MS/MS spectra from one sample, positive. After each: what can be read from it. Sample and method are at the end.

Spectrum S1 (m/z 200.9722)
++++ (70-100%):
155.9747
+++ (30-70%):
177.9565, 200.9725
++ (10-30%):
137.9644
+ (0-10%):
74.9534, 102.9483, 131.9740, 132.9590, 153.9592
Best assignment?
Likely inorganic or metal-containing ion. (p = 0.80). Observed at 2.7 min.

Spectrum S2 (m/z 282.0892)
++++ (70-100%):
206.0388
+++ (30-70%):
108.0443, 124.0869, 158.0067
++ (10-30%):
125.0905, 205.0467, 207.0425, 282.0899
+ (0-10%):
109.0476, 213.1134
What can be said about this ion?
Unassigned. Observed at 2.4 min.

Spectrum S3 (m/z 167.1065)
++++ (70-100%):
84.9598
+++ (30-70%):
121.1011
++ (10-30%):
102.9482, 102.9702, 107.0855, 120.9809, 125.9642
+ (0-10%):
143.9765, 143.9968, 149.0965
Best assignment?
Best ion formula, uncertain: C10H15O2+. This spectrum alone may not be enough to confirm it. Some main peaks are unassigned, so the spectrum may be mixed. Observed at 2.4 min.

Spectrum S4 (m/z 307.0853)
++++ (70-100%):
307.0855 [C13H15N4O3S+ (precursor)]
+++ (30-70%):
124.0872 [C6H10N3+ from *Nc1nc(C)cc(C)n1], 204.0442 [C6H10N3O3S+ (C7H5N lost)]
++ (10-30%):
123.0791 [C6H9N3+•], 184.0065 [C7H6NO3S+ from *S(=O)(=O)c1ccc(NC=O)cc1], 241.1082 [C13H13N4O+ (H2O2S lost)]
+ (0-10%):
65.0389 [C5H5+], 93.0338 [C6H5O+], 120.0446 [C7H6NO+ from *c1ccc(NC=O)cc1], 136.0393 [C7H6NO2+ (C6H9N3OS lost)]
Annotation?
Likely Cc1cc(C)nc(NS(=O)(=O)c2ccc(NC=O)cc2)n1 (C13H14N4O3S, [M+H]+). Class: Benzene and substituted derivatives. (p = 0.73). Observed at 2.3 min.
Possible structures for C13H14N4O3S [M+H]+ (probability): 0.73 Cc1cc(C)nc(NS(=O)(=O)c2ccc(NC=O)cc2)n1 | 0.27 other

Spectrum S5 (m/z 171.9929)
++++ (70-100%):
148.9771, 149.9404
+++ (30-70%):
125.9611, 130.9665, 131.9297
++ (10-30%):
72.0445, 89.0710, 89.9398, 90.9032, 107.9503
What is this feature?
Likely inorganic or metal-containing ion. (p = 0.80). Observed at 2.7 min.

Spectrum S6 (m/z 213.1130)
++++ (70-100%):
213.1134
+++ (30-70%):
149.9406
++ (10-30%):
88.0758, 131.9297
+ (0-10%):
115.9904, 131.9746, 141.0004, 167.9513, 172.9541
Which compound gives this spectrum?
Likely inorganic or metal-containing ion. This scan alone may not settle the call. (p = 0.78). Observed at 2.4 min.

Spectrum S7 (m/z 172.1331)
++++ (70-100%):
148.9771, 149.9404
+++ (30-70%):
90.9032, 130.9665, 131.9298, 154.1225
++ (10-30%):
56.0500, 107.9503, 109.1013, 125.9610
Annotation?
Composition C9H18NO2+; not identified further. This scan alone may not settle the call. Some main peaks are unassigned, so the spectrum may be mixed. Observed at 2.7 min.

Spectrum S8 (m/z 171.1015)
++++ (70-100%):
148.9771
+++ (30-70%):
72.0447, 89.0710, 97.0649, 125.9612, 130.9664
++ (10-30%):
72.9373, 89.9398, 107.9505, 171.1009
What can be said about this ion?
Composition C9H15O3+; not identified further. This scan alone may not settle the call. Some main peaks are unassigned, so the spectrum may be mixed. Observed at 2.2 min.

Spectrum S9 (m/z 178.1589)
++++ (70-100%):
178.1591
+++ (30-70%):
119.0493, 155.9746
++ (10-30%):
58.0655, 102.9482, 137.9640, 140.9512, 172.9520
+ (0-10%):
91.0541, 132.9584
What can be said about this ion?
Best ion formula, uncertain: C12H20N+. This spectrum alone may not be enough to confirm it. Observed at 2.3 min.

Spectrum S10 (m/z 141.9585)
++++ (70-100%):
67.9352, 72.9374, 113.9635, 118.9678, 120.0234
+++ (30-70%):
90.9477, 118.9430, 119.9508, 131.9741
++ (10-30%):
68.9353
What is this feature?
Likely inorganic or metal-containing ion. (p = 0.80). Observed at 2.4 min.

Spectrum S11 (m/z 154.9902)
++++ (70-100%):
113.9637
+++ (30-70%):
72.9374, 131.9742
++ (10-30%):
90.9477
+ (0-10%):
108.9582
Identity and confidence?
Likely inorganic or metal-containing ion. (p = 0.80). Observed at 2.1 min.

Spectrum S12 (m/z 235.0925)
++++ (70-100%):
86.0965 [C5H12N+ (C3H3NO6 lost)]
+++ (30-70%):
102.0550 [C4H8NO2+ (C4H7NO4 lost)]
++ (10-30%):
160.0606 [C6H10NO4+ (C2H5NO2 lost)], 193.9302, 211.9406
+ (0-10%):
56.0500 [C3H6N+ (C5H9NO6 lost)], 132.0655 [C5H10NO3+ (C3H5NO3 lost)], 188.9244, 189.0870 [C7H13N2O4+ (CH2O2 lost)], 235.0926 [C8H15N2O6+ (precursor)]
What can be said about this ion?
[M+H]+ of C8H14N2O6; best candidate, uncertain: Ethylenediaminetriacetic acid, O=C(O)CNCCN(CC(=O)O)CC(=O)O. Class: Carboxylic acids and derivatives. (p = 0.64). Observed at 2.3 min.
Possible structures for C8H14N2O6 [M+H]+ (probability): 0.64 Ethylenediaminetriacetic acid, O=C(O)CNCCN(CC(=O)O)CC(=O)O | 0.36 other

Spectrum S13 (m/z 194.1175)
++++ (70-100%):
194.1175 [C11H16NO2+ (precursor)]
+++ (30-70%):
135.0440 [C8H7O2+ (C3H9N lost)]
++ (10-30%):
58.0656 [C3H8N+ (C8H8O2 lost)]
+ (0-10%):
71.9523, 107.0492 [C7H7O+ (C4H9NO lost)], 136.0472, 174.0122, 188.9247
What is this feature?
[M]+ of C11H16NO2; a weak lead is (4-carboxyphenyl)methyl-trimethylazanium, C[N+](C)(C)Cc1ccc(C(=O)O)cc1 or something close to it. (p = 0.52). Observed at 2.2 min.
Possible structures for C11H16NO2 [M]+ (probability): 0.41 (4-carboxyphenyl)methyl-trimethylazanium, C[N+](C)(C)Cc1ccc(C(=O)O)cc1 | 0.06 (3-carboxyphenyl)methyl-trimethylazanium, C[N+](C)(C)Cc1cccc(C(=O)O)c1 | 0.53 other

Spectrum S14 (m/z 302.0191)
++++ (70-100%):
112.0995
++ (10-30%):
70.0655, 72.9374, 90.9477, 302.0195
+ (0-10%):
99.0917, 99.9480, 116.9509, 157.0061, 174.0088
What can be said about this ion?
Unknown. Observed at 2.6 min.

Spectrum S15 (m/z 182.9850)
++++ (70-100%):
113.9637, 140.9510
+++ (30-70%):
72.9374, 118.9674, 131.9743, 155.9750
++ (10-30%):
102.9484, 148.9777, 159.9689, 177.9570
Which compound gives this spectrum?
Likely inorganic or metal-containing ion. (p = 0.80). Observed at 2.7 min.

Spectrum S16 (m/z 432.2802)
++++ (70-100%):
89.0598 [C4H9O2+ from *CCOCCO]
+++ (30-70%):
133.0859 [C6H13O3+ from *CCOCCOCCO]
++ (10-30%):
177.1123 [C8H17O4+ from *CCOCCOCCOCCO], 415.2548 [C18H39O10+ (NH3 lost)]
+ (0-10%):
87.0441 [C4H7O2+]
Identity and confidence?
Likely Nonaethylene glycol, OCCOCCOCCOCCOCCOCCOCCOCCOCCO (C18H38O10, [M+NH4]+). Class: Organooxygen compounds. (p = 0.88). Observed at 2.6 min.
Possible structures for C18H38O10 [M+NH4]+ (probability): 0.88 Nonaethylene glycol, OCCOCCOCCOCCOCCOCCOCCOCCOCCO | 0.12 other

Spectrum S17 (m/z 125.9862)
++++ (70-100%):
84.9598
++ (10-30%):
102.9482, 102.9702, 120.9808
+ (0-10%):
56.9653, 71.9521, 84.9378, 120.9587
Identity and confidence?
Likely inorganic or metal-containing ion. (p = 0.80). Observed at 2.7 min.

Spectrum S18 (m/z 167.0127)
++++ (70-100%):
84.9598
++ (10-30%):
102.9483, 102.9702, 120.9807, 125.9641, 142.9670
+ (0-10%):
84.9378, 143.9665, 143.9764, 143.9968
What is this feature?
Likely inorganic or metal-containing ion. (p = 0.80). Observed at 2.5 min.

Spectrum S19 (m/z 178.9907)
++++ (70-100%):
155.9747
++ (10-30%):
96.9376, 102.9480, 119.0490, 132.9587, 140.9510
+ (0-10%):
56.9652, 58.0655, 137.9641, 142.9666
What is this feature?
Likely inorganic or metal-containing ion. (p = 0.80). Observed at 2.2 min.

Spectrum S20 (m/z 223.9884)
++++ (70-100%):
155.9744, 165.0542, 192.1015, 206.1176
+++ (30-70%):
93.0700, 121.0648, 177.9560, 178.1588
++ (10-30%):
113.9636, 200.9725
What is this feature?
Unknown. Observed at 2.5 min.

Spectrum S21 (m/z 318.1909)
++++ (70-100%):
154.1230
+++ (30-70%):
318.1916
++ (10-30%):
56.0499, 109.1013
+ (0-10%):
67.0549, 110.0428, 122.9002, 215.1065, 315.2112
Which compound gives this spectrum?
Ranked ion formulas (unconfirmed): C15H28NO6+ 0.77. If right, neutral C15H27NO6, [M+H]+. Assuming C15H28NO6+: main product ions: 215.1065 C14H15O2+, 154.1230 C9H16NO+, 109.1013 C8H13+, 67.0549 C5H7+, 56.0499 C3H6N+. Observed at 2.6 min.

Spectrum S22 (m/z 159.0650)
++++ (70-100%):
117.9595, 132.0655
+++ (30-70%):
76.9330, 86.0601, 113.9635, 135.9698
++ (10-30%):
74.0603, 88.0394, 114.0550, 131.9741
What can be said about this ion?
Best ion formula, uncertain: C7H11O4+. This scan alone may not settle the call. Some main peaks are unassigned, so the spectrum may be mixed. Observed at 2.6 min.

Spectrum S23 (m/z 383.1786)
++++ (70-100%):
383.1779 [C22H27N2O2S+ (precursor)]
+++ (30-70%):
220.1330 [C13H18NO2+ (C9H9NS lost)]
++ (10-30%):
340.1736 [C21H26NOS+ (HNCO lost)]
+ (0-10%):
100.0085, 141.8618, 270.1535
Which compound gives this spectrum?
Best ion formula, uncertain: C22H27N2O2S+. (p = 0.54). Observed at 2.6 min.

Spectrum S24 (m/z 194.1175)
++++ (70-100%):
194.1175 [C11H16NO2+ (precursor)]
+++ (30-70%):
135.0440 [C8H7O2+ (C3H9N lost)]
++ (10-30%):
58.0656 [C3H8N+ (C8H8O2 lost)]
+ (0-10%):
71.9520, 107.0490 [C7H7O+ (C4H9NO lost)], 111.9685, 136.0476, 188.9245
What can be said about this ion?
[M]+ of C11H16NO2; a weak lead is (4-carboxyphenyl)methyl-trimethylazanium, C[N+](C)(C)Cc1ccc(C(=O)O)cc1 or something close to it. (p = 0.52). Observed at 2.7 min.
Possible structures for C11H16NO2 [M]+ (probability): 0.41 (4-carboxyphenyl)methyl-trimethylazanium, C[N+](C)(C)Cc1ccc(C(=O)O)cc1 | 0.06 (3-carboxyphenyl)methyl-trimethylazanium, C[N+](C)(C)Cc1cccc(C(=O)O)c1 | 0.53 other

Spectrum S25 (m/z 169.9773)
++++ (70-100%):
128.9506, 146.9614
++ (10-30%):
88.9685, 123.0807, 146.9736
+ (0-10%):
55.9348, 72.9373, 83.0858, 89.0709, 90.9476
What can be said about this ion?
Likely inorganic or metal-containing ion. (p = 0.80). Observed at 2.1 min.

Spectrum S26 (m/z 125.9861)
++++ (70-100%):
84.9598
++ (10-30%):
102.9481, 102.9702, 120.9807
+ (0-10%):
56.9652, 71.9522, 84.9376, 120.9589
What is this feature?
Likely inorganic or metal-containing ion. (p = 0.80). Observed at 2.2 min.

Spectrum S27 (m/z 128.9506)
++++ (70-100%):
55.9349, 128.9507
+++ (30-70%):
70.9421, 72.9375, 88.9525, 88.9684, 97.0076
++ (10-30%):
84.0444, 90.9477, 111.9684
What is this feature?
Likely inorganic or metal-containing ion. (p = 0.80). Observed at 2.4 min.

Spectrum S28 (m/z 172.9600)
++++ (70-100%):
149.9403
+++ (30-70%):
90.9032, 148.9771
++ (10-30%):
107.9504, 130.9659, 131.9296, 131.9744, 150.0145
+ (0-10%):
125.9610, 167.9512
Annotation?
Likely inorganic or metal-containing ion. (p = 0.80). Observed at 2.2 min.

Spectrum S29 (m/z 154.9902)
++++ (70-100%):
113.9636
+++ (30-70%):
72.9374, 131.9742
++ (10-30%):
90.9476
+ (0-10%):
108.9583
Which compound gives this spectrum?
Likely inorganic or metal-containing ion. (p = 0.80). Observed at 2.8 min.

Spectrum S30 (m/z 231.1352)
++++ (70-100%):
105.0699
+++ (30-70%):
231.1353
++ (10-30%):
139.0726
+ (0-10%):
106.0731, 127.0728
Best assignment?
[M+H]+ of C11H14N6; best candidate, uncertain: 2-N-[(2-methylphenyl)methyl]-1,3,5-triazine-2,4,6-triamine, Cc1ccccc1CNc1nc(N)nc(N)n1. Class: Benzene and substituted derivatives. (p = 0.51). Observed at 2.7 min.
Possible structures for C11H14N6 [M+H]+ (probability): 0.51 2-N-[(2-methylphenyl)methyl]-1,3,5-triazine-2,4,6-triamine, Cc1ccccc1CNc1nc(N)nc(N)n1 | 0.04 2-N-[(4-methylphenyl)methyl]-1,3,5-triazine-2,4,6-triamine, Cc1ccc(CNc2nc(N)nc(N)n2)cc1 | 0.45 other

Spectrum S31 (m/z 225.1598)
++++ (70-100%):
225.1599 [C12H21N2O2+ (precursor)]
+++ (30-70%):
84.0809 [C5H10N+ (C7H11NO2 lost)], 96.0808 [C6H10N+ (C6H11NO2 lost)], 180.1383 [C11H18NO+ (CH3NO lost)]
++ (10-30%):
130.0863 [C6H12NO2+ (C6H9N lost)], 162.1278 [C11H16N+ (CH5NO2 lost)]
+ (0-10%):
86.0965 [C5H12N+ (C7H9NO2 lost)], 108.0807 [C7H10N+ (C5H11NO2 lost)], 179.1543, 181.1412
Annotation?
[M+H]+ of C12H20N2O2; best candidate, uncertain: 2-amino-6-(2,5-dimethylpyrrol-1-yl)hexanoic acid, Cc1ccc(C)n1CCCCC(N)C(=O)O. Class: Carboxylic acids and derivatives. (p = 0.70). Observed at 2.5 min.
Possible structures for C12H20N2O2 [M+H]+ (probability): 0.70 2-amino-6-(2,5-dimethylpyrrol-1-yl)hexanoic acid, Cc1ccc(C)n1CCCCC(N)C(=O)O | 0.30 other

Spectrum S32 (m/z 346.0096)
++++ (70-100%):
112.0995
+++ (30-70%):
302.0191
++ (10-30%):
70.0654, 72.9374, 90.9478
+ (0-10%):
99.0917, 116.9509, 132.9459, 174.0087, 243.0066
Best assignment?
Likely iron adduct ion: FeC10H14N2O8+. (p = 0.67). Observed at 2.6 min.

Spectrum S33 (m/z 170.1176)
++++ (70-100%):
128.9507, 146.9615
+++ (30-70%):
83.0857 [C6H11+ (C3H5NO2 lost)], 97.1012 [C7H13+ (C2H3NO2 lost)], 107.0855 [C8H11+ (CH5NO2 lost)], 124.1122 [C8H14N+ (CH2O2 lost)], 125.0962 [C8H13O+ (CH3NO lost)], 170.1178 [C9H16NO2+ (precursor)]
++ (10-30%):
55.0547 [C4H7+ (C5H9NO2 lost)], 135.0802 [C9H11O+ (H2O + NH3 lost)]
Best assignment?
Composition C9H16NO2+; not identified further. (p = 0.99). Observed at 2.6 min.

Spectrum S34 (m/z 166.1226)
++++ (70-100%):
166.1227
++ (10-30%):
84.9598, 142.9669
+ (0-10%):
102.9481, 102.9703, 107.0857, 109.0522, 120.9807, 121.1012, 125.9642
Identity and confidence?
Best ion formula, uncertain: C10H16NO+. Observed at 2.6 min.

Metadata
Organism or sample type: Rattus norvegicus
Acquired on: Q Exactive
Preparation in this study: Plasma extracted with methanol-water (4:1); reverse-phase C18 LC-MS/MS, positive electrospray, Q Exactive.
This injection: time: day 60; method: C18 reverse phase, positive mode, Q Exactive; latitude and longitude as deposited: 40.10 N, 102.50 W; extract: methanol-water (4:1); material: blood plasma; treatment: prebiotic diet; strain: Sprague-Dawley; light cycle: circadian disruption
Dataset: ONR Primary - Rat - plasma
Repository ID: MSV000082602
